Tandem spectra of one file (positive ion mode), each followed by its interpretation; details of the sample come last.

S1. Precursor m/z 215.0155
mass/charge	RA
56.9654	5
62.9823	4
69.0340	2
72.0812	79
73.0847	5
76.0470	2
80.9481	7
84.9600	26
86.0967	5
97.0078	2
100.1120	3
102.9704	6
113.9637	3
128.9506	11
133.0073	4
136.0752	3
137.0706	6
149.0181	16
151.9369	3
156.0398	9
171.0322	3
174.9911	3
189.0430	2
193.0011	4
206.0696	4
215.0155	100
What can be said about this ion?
Best ion formula, uncertain: C6H8NaO7+. A better scan would help confirm this. Some main peaks are unassigned, so the spectrum may be mixed. RT = 20 s

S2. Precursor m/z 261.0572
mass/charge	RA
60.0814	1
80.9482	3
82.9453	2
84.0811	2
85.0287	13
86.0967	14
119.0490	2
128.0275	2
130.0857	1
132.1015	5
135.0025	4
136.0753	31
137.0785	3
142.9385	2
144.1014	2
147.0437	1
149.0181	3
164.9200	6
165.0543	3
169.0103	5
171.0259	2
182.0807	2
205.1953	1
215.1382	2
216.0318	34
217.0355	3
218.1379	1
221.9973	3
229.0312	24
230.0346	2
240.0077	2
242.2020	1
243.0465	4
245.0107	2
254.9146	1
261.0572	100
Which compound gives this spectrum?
Mass differences fit H2O to 243.0465, CH4O to 229.0312. Small ions: 85.0287 C4H5O2+. Possible markers: 85.0287 (the acylcarnitine marker). RT = 20 s

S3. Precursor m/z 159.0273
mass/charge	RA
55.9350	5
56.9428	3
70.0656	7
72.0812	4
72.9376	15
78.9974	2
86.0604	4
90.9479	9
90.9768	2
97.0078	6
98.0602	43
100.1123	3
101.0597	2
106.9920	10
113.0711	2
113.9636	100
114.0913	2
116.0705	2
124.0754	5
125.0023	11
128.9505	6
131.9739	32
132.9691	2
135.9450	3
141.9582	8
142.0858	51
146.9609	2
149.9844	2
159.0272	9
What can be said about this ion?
Reads as inorganic or metal-containing ion. A better scan would help confirm this. Confidence 0.78. RT = 21 s

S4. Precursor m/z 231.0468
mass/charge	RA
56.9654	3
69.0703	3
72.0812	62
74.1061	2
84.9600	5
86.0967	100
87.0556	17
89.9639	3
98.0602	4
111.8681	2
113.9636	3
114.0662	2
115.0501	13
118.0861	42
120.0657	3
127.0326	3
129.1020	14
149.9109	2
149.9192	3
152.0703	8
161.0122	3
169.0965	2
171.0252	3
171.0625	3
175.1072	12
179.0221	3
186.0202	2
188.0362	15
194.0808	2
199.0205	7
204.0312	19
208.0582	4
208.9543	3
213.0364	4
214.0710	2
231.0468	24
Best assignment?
Small ions: 115.0501 C4H7N2O2+. RT = 21 s

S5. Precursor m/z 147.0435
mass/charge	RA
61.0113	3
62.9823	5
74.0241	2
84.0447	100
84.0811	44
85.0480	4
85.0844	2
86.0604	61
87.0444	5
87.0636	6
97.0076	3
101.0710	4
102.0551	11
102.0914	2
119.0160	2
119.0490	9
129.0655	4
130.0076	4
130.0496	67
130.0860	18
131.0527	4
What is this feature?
Small ions: 86.0604 C4H8NO+, 84.0811 C5H10N+, 84.0447 C4H6NO+. Possible markers: 84.0811 (lysine or pipecolate immonium), 84.0447 (glutamate or glutamine fragment). RT = 22 s

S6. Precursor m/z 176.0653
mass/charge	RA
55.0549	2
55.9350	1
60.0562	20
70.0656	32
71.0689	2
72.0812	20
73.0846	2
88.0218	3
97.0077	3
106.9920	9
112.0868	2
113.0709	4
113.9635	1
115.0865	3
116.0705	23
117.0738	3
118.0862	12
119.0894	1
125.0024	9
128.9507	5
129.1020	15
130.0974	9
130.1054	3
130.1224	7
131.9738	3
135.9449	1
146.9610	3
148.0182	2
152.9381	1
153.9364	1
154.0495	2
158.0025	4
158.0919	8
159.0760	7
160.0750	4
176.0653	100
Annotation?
Small ions: 113.0709 C5H9N2O+. RT = 22 s

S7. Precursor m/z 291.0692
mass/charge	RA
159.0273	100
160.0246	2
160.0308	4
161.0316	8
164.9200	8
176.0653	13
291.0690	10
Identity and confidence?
Likely Inosine, O=c1nc[nH]c2c1ncn2C1OC(CO)C(O)C1O (C10H12N4O5, [M+Na]+). Confidence 0.81. RT = 22 s.
Peak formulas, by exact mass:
m/z 291.0690 C10H12N4NaO5+ precursor
m/z 159.0273 C5H4N4NaO+
Structure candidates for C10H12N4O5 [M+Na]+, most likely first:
Inosine, O=c1nc[nH]c2c1ncn2C1OC(CO)C(O)C1O 0.81
Allopurinol riboside, OCC1OC(n2ncc3c(O)ncnc32)C(O)C1O 0.03
something else 0.16

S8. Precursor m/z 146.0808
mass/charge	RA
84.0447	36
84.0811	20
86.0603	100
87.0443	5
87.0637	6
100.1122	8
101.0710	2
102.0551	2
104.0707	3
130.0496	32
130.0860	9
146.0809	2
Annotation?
Likely 4-acetamidobutanoate, CC(=O)NCCCC(=O)O (C6H11NO3, [M+H]+). Class: Carboxylic acids and derivatives. Confidence 0.83. RT = 23 s.
Peak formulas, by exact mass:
m/z 146.0809 C6H12NO3+ precursor
m/z 130.0496 C5H8NO3+
m/z 87.0443 C4H7O2+
m/z 86.0603 C4H8NO+
m/z 84.0811 C5H10N+
m/z 84.0447 C4H6NO+
Structure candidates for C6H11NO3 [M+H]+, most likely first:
4-acetamidobutanoate, CC(=O)NCCCC(=O)O 0.83
something else 0.17

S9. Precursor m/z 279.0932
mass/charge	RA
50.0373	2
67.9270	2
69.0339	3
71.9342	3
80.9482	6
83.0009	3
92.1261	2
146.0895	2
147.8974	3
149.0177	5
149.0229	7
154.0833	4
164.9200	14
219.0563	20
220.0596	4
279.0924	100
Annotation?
Best ion formula, uncertain: C18H16OP+. A better scan would help confirm this. RT = 23 s

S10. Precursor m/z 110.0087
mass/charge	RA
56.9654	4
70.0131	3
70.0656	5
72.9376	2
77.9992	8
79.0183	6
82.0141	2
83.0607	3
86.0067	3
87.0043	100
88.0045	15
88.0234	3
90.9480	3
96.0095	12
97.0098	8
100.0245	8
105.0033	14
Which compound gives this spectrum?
Reads as magnesium adduct ion (MgC3H4NO2+). Confidence 0.94. RT = 23 s

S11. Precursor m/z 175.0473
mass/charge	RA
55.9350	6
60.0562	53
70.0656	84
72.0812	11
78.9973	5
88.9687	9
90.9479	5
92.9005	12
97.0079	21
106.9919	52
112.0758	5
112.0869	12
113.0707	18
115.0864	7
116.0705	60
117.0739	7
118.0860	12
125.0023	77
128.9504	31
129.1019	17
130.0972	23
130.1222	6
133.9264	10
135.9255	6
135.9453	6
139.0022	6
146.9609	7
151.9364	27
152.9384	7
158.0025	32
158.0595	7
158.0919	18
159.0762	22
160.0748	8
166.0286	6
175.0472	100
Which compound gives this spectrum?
Best ion formula, uncertain: C7H8N2NaO2+. This ion alone may not settle the call. Some main peaks are unassigned, so the spectrum may be mixed. RT = 23 s

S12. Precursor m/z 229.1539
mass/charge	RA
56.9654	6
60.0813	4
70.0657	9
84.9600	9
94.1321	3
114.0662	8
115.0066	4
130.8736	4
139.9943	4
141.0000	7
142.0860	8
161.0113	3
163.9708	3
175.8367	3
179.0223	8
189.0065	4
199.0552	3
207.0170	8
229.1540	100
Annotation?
Best ion formula, uncertain: C11H21N2O3+. A better scan would help confirm this. RT = 24 s

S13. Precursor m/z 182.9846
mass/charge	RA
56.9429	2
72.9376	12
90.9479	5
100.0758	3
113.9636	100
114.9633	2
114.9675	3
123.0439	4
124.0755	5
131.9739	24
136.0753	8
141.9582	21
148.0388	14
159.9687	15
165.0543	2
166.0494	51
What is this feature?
Reads as inorganic or metal-containing ion. Confidence 0.80. RT = 25 s

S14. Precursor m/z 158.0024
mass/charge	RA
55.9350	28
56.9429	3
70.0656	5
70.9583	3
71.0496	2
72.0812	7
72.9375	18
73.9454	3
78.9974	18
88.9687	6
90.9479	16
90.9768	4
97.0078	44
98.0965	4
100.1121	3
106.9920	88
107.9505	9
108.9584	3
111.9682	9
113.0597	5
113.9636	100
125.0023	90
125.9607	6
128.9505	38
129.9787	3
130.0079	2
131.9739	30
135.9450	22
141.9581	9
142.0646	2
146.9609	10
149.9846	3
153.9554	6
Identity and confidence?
Reads as inorganic or metal-containing ion. A better scan would help confirm this. Confidence 0.78. RT = 25 s

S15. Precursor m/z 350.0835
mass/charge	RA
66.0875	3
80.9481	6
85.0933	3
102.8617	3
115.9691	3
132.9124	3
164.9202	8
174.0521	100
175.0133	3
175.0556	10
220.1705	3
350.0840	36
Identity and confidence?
[M+Na]+ of C14H17NO8; probably Acetaminophen glucuronide, CC(=O)Nc1ccc(OC2OC(C(=O)O)C(O)C(O)C2O)cc1 or a near isomer. Class: Organooxygen compounds. Confidence 0.73. RT = 25 s.
Peak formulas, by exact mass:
m/z 350.0840 C14H17NNaO8+ precursor
m/z 174.0521 C8H9NNaO2+
Structure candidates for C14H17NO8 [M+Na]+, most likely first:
Acetaminophen glucuronide, CC(=O)Nc1ccc(OC2OC(C(=O)O)C(O)C(O)C2O)cc1 0.73
CC(=O)Nc1ccccc1OC1OC(C(=O)O)C(O)C(O)C1O 0.06
something else 0.21

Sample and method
Organism or sample type: Homo sapiens
Instrument: Q Exactive
Study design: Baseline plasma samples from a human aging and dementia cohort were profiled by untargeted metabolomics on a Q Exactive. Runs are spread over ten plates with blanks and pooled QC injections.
Material: blood plasma
Dataset: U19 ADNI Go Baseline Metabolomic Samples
Tags: plasma
